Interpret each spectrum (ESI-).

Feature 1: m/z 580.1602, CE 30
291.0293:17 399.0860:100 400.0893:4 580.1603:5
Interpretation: Ranked ion formulas (unconfirmed): C33H26NO9-, score 0.88; C25H30N3O11S-, score 0.12. Top candidate: [M-H]- of C33H27NO9. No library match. Observed at 1.0 min.

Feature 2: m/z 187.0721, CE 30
44.0141:28[CH2NO-] 44.9983:8[CHO2-] 58.0299:16[C2H4NO-] 59.0138:50[C2H3O2-] 69.0612:8 74.0246:13[C2H4NO2-] 88.0402:53[C3H6NO2- loss of C4H5NO2] 98.0611:34[C5H8NO- loss of C2H3NO3] 100.0770:13[C5H10NO- loss of C2HNO3] 101.0720:30[C4H9N2O- loss of C3H2O3] 102.0557:53[C4H8NO2- loss of C3H3NO2] 125.0969:76 128.0351:100[C5H6NO3- loss of C2H5NO] 141.8689:9 142.8983:10 143.1188:22 144.0663:54[C6H10NO3- loss of HNCO] 145.0616:27[C5H9N2O3- loss of C2H2O] 170.0461:35[C7H8NO4- loss of NH3] 187.0724:80[C7H11N2O4- precursor]
Interpretation: [M-H]- of C7H12N2O4; probably Aceglutamide, CC(=O)NC(CCC(N)=O)C(=O)O or a near isomer. Class: Carboxylic acids and derivatives. Confidence 0.77. The spectrum may be mixed. Observed at 1.0 min.
Chance of each structure for C7H12N2O4 [M-H]-: Aceglutamide, CC(=O)NC(CCC(N)=O)C(=O)O, p=42% | 2-(methyliminomethylamino)pentanedioic acid, CN=CNC(CCC(=O)O)C(=O)O, p=4% | other, p=54%

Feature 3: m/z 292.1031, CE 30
61.9881:9 83.0136:10[C4H3O2-] 89.0242:100[C3H5O3-] 120.9602:5 138.9707:5 142.0508:18[C6H8NO3-] 229.0180:11 230.0202:66 231.0135:14
Interpretation: [M-H]- of C11H19NO8; a weak lead is N-Acetylmuramic Acid, CC(=O)NC1C(O)OC(CO)C(O)C1OC(C)C(=O)O or something close to it. Confidence 0.60. Observed at 1.1 min.
Chance of each structure for C11H19NO8 [M-H]-: N-Acetylmuramic Acid, CC(=O)NC1C(O)OC(CO)C(O)C1OC(C)C(=O)O, p=49% | CC(=O)NC1C(O)OC(CO)C(O)C1OCCC(=O)O, p=10% | 2-Acetamido-4-O-(1-carboxyethyl)-2-deoxyglucose, CC(=O)NC1C(O)OC(CO)C(OC(C)C(=O)O)C1O, p=8% | other, p=33%

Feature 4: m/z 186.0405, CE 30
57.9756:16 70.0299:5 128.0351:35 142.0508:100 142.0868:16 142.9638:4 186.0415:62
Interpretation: Mass differences fit CO2 to 142.0508. Formula: undetermined. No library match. Observed at 1.0 min.

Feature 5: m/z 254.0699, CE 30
112.9371:1 124.0072:4[C2H6NO3S- taurine] 152.0019:3[C3H6NO4S-] 175.0235:1[C6H7O6- loss of C2H9NS] 254.0699:100[C8H16NO6S- precursor]
Interpretation: Likely CC(C)(CO)C(O)C(=O)NCCS(=O)(=O)O (C8H17NO6S, [M-H]-). Class: Fatty Acyls. Confidence 0.77. Observed at 1.1 min.
Chance of each structure for C8H17NO6S [M-H]-: CC(C)(CO)C(O)C(=O)NCCS(=O)(=O)O, p=77% | other, p=23%

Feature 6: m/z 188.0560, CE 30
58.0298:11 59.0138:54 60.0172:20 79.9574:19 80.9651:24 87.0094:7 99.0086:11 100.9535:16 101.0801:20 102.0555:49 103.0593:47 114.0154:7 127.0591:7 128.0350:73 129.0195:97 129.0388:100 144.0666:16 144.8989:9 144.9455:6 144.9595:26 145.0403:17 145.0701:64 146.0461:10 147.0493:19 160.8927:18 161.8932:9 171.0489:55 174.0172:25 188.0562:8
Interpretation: The ion is C7H10NO5-. Much of the strong signal is not assigned to this ion. Observed at 1.0 min.

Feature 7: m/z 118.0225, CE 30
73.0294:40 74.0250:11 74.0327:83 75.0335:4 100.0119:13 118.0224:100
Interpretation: The ion is C4H5O4-. The selected precursor is its M+1 isotope peak. Observed at 1.1 min.

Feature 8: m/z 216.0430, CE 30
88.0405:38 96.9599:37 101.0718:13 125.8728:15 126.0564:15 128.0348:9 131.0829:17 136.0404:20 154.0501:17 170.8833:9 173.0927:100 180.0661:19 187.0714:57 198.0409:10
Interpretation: The ion is C9H11ClNO3-. Another ion of the same compound would help confirm this. Much of the strong signal is not assigned to this ion. Observed at 1.0 min.

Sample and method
Organism: Mus musculus
MS platform: Thermo Orbitrap Exploris 120
Preparation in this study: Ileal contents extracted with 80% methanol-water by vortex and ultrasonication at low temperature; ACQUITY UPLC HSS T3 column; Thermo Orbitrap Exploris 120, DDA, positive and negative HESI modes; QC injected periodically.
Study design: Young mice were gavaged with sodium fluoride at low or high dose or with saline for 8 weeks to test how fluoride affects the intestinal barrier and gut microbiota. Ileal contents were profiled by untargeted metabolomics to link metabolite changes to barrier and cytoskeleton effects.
Material: ileal contents
Strain: C57BL/6J
Extract: 80% methanol-water
Treatment: sodium fluoride (gavage)
Dose: 12 mg/kg
Time: 8 weeks
Data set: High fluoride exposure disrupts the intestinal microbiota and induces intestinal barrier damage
